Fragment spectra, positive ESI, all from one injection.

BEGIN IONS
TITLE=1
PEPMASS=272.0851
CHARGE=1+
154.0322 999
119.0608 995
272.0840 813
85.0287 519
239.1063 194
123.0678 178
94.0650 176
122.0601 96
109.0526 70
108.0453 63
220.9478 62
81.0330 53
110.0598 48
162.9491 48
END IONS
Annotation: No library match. No formula scored well. Low-mass fragments fit 119.0608 C7H7N2+, 94.0650 C6H8N+, 85.0287 C4H5O2+. Observed at 324 s.

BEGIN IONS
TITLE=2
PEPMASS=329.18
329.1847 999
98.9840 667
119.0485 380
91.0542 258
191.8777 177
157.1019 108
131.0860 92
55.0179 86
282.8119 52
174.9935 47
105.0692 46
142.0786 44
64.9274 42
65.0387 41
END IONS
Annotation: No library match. No formula scored well. Low-mass fragments fit 131.0860 C10H11+, 91.0542 C7H7+, 65.0387 C5H5+, 55.0179 C3H3O+. Commonly read as 91.0542 (benzyl or tropylium), though other structures fit. Observed at 247 s.

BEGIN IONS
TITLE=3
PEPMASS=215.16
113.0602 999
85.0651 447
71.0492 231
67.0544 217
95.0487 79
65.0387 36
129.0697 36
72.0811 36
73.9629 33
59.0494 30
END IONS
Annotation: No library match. No formula scored well. Observed at 214 s.

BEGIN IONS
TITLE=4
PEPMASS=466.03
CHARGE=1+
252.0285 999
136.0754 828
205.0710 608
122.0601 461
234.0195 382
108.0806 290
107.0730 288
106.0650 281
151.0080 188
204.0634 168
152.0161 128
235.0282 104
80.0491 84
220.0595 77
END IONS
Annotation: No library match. No formula scored well. Low-mass fragments fit 136.0754 C8H10NO+, 122.0601 C7H8NO+, 108.0806 C7H10N+, 106.0650 C7H8N+, 80.0491 C5H6N+. Commonly read as 136.0754 (tyrosine immonium), though other structures fit. Observed at 232 s.

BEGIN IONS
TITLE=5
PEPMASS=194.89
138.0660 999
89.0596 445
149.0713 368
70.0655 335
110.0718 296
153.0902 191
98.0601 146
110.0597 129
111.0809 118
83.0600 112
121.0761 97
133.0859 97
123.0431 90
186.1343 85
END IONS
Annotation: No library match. No formula scored well. Observed at 302 s.

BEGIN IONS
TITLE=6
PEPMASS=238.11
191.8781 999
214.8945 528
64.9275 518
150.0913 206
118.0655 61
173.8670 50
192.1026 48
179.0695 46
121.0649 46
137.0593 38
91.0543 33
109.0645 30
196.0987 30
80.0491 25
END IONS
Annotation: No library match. No formula scored well. Low-mass fragments fit 118.0655 C8H8N+. Observed at 263 s.

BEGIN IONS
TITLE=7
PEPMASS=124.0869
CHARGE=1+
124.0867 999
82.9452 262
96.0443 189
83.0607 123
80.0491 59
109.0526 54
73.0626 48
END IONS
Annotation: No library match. No formula scored well. Low-mass fragments fit 83.0607 C4H7N2+, 80.0491 C5H6N+. Observed at 314 s.

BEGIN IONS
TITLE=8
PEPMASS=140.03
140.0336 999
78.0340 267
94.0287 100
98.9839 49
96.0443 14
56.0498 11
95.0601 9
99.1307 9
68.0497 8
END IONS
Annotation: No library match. No formula scored well. Observed at 298 s.

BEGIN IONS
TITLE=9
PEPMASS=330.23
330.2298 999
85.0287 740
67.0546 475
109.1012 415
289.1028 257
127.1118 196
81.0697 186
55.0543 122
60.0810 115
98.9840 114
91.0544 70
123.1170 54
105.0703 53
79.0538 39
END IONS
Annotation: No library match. No formula scored well. Low-mass fragments fit 127.1118 C8H15O+, 123.1170 C9H15+, 109.1012 C8H13+, 105.0703 C8H9+, 91.0544 C7H7+, 85.0287 C4H5O2+, 81.0697 C6H9+, 79.0538 C6H7+, 67.0546 C5H7+, 60.0810 C3H10N+, 55.0543 C4H7+. Commonly read as 85.0287 (the acylcarnitine marker), though other structures fit. Observed at 275 s.

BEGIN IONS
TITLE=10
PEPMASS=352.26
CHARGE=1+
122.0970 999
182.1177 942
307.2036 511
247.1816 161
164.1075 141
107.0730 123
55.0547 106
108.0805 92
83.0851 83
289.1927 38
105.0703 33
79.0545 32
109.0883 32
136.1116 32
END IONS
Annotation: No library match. No formula scored well. Low-mass fragments fit 164.1075 C10H14NO+, 108.0805 C7H10N+, 83.0851 C6H11+, 55.0547 C4H7+. Observed at 249 s.

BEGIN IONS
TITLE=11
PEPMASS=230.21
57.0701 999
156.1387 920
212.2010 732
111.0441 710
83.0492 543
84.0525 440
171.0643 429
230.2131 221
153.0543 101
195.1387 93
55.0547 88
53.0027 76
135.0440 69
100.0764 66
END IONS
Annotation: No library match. No formula scored well. Low-mass fragments fit 156.1387 C9H18NO+, 57.0701 C4H9+, 55.0547 C4H7+. Observed at 224 s.

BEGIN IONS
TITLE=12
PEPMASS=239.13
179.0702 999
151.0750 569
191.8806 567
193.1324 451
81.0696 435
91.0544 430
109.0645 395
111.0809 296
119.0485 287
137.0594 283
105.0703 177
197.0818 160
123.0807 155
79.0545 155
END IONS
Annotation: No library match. No formula scored well. Low-mass fragments fit 123.0807 C8H11O+, 111.0809 C7H11O+, 105.0703 C8H9+, 91.0544 C7H7+, 81.0696 C6H9+, 79.0545 C6H7+. Commonly read as 91.0544 (benzyl or tropylium), though other structures fit. Observed at 221 s.

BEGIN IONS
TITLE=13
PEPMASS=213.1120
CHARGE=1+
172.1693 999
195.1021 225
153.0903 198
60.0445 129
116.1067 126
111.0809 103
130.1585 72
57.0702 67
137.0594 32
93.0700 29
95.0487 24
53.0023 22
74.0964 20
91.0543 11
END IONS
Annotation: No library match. No formula scored well. Low-mass fragments fit 111.0809 C7H11O+, 60.0445 C2H6NO+, 57.0702 C4H9+. Observed at 253 s.

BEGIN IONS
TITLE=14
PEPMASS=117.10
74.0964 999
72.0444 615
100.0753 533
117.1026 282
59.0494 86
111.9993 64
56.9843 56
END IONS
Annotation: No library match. No formula scored well. Low-mass fragments fit 100.0753 C5H10NO+. Observed at 194 s.

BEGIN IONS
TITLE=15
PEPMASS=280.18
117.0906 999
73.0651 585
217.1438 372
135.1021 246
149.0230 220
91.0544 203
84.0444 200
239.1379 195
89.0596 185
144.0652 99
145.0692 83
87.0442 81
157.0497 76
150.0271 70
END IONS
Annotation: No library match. No formula scored well. Low-mass fragments fit 117.0906 C6H13O2+, 91.0544 C7H7+, 89.0596 C4H9O2+, 87.0442 C4H7O2+, 73.0651 C4H9O+. Commonly read as 91.0544 (benzyl or tropylium), 89.0596 (polyethylene glycol unit), though other structures fit. Observed at 252 s.

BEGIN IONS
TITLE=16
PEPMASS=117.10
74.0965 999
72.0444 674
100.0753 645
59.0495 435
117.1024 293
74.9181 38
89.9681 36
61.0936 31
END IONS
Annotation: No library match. No formula scored well. Low-mass fragments fit 100.0753 C5H10NO+. Observed at 276 s.

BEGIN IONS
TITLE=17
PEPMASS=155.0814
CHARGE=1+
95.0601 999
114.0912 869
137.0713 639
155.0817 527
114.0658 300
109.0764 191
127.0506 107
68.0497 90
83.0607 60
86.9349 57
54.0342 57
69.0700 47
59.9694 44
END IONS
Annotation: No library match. No formula scored well. Low-mass fragments fit 137.0713 C7H9N2O+, 127.0506 C5H7N2O2+, 109.0764 C6H9N2+, 95.0601 C5H7N2+, 83.0607 C4H7N2+, 68.0497 C4H6N+, 54.0342 C3H4N+. Observed at 324 s.

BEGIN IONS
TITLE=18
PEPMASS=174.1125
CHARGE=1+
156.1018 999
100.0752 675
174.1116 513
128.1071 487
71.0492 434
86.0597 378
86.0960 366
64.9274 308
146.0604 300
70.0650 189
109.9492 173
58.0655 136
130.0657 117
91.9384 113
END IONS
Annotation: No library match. No formula scored well. Low-mass fragments fit 156.1018 C8H14NO2+, 128.1071 C7H14NO+, 86.0960 C5H12N+, 86.0597 C4H8NO+, 71.0492 C4H7O+, 70.0650 C4H8N+, 58.0655 C3H8N+. Commonly read as 86.0960 (leucine or isoleucine immonium), 70.0650 (proline immonium), though other structures fit. Observed at 317 s.

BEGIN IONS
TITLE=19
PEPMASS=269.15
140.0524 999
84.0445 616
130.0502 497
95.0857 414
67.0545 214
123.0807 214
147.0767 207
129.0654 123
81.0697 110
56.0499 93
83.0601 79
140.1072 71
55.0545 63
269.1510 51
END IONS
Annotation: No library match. No formula scored well. Low-mass fragments fit 147.0767 C5H11N2O3+, 140.1072 C8H14NO+, 130.0502 C5H8NO3+, 123.0807 C8H11O+, 95.0857 C7H11+, 84.0445 C4H6NO+, 83.0601 C4H7N2+, 81.0697 C6H9+, 67.0545 C5H7+, 56.0499 C3H6N+, 55.0545 C4H7+. Commonly read as 84.0445 (glutamate or glutamine fragment), though other structures fit. Observed at 267 s.

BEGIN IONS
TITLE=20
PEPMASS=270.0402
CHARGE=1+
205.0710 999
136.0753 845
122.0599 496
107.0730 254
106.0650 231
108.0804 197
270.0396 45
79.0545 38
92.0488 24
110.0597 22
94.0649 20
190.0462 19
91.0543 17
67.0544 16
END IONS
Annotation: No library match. No formula scored well. Observed at 233 s.

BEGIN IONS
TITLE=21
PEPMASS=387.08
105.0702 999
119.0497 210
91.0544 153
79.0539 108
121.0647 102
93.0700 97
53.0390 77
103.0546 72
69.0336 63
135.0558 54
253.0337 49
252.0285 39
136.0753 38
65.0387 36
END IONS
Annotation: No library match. No formula scored well. Low-mass fragments fit 121.0647 C8H9O+, 105.0702 C8H9+, 103.0546 C8H7+, 93.0700 C7H9+, 91.0544 C7H7+, 79.0539 C6H7+, 69.0336 C4H5O+, 53.0390 C4H5+. Commonly read as 91.0544 (benzyl or tropylium), though other structures fit. Observed at 244 s.

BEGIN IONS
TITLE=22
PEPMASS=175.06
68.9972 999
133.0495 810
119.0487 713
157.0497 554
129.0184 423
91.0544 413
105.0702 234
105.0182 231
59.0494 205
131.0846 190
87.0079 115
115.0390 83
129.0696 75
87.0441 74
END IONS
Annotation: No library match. No formula scored well. Low-mass fragments fit 157.0497 C7H9O4+, 133.0495 C5H9O4+, 129.0184 C5H5O4+, 115.0390 C5H7O3+, 105.0702 C8H9+, 105.0182 C3H5O4+, 87.0441 C4H7O2+, 87.0079 C3H3O3+, 59.0494 C3H7O+. Observed at 241 s.

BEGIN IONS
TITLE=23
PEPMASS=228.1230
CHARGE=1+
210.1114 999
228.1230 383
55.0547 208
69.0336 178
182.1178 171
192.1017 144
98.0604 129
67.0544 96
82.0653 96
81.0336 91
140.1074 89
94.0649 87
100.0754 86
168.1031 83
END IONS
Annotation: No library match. No formula scored well. Low-mass fragments fit 140.1074 C8H14NO+, 100.0754 C5H10NO+, 98.0604 C5H8NO+, 94.0649 C6H8N+, 82.0653 C5H8N+, 81.0336 C5H5O+, 69.0336 C4H5O+, 67.0544 C5H7+. Observed at 271 s.

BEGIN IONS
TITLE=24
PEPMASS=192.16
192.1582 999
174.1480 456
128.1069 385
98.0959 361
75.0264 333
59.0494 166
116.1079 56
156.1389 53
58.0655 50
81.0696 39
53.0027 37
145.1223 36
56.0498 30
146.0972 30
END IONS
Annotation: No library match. No formula scored well. Low-mass fragments fit 145.1223 C8H17O2+, 59.0494 C3H7O+, 58.0655 C3H8N+. Observed at 278 s.

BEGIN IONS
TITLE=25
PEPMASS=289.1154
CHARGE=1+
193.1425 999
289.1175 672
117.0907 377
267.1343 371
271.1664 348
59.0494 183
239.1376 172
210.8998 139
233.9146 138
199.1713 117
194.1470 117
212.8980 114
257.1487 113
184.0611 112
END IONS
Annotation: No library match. No formula scored well. Low-mass fragments fit 117.0907 C6H13O2+, 59.0494 C3H7O+. Observed at 261 s.

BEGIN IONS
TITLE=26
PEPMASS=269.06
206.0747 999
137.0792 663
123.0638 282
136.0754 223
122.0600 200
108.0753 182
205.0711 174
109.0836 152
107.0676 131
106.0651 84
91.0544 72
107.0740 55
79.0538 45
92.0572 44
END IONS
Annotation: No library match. No formula scored well. Low-mass fragments fit 136.0754 C8H10NO+, 122.0600 C7H8NO+, 106.0651 C7H8N+, 91.0544 C7H7+. Commonly read as 136.0754 (tyrosine immonium), though other structures fit. Observed at 241 s.

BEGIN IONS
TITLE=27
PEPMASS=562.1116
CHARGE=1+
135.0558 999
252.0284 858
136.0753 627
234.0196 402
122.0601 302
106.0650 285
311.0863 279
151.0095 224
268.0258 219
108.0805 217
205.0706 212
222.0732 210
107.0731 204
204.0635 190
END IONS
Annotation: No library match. No formula scored well. Low-mass fragments fit 136.0753 C8H10NO+, 122.0601 C7H8NO+, 108.0805 C7H10N+, 106.0650 C7H8N+. Commonly read as 136.0753 (tyrosine immonium), though other structures fit. Observed at 266 s.

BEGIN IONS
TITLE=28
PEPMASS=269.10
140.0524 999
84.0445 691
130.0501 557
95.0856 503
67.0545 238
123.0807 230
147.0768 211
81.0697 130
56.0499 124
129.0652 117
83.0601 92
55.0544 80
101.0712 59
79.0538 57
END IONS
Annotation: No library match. No formula scored well. Low-mass fragments fit 147.0768 C5H11N2O3+, 130.0501 C5H8NO3+, 123.0807 C8H11O+, 101.0712 C4H9N2O+, 95.0856 C7H11+, 84.0445 C4H6NO+, 83.0601 C4H7N2+, 81.0697 C6H9+, 79.0538 C6H7+, 67.0545 C5H7+, 56.0499 C3H6N+, 55.0544 C4H7+. Commonly read as 84.0445 (glutamate or glutamine fragment), though other structures fit. Observed at 266 s.

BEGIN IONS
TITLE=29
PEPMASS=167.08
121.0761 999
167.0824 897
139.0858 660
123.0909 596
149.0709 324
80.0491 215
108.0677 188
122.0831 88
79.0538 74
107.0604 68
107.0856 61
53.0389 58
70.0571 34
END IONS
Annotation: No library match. No formula scored well. Low-mass fragments fit 121.0761 C7H9N2+, 107.0604 C6H7N2+, 80.0491 C5H6N+, 79.0538 C6H7+, 53.0389 C4H5+. Observed at 280 s.

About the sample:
Source: Homo sapiens
Instrument: Q Exactive
Sample: method: pHILIC, Q Exactive, positive mode MS/MS; clinical group: resistant hypertension patients; extract: chloroform/methanol/water (1:3:1); material: urine; smoking: NonSmoker
Dataset: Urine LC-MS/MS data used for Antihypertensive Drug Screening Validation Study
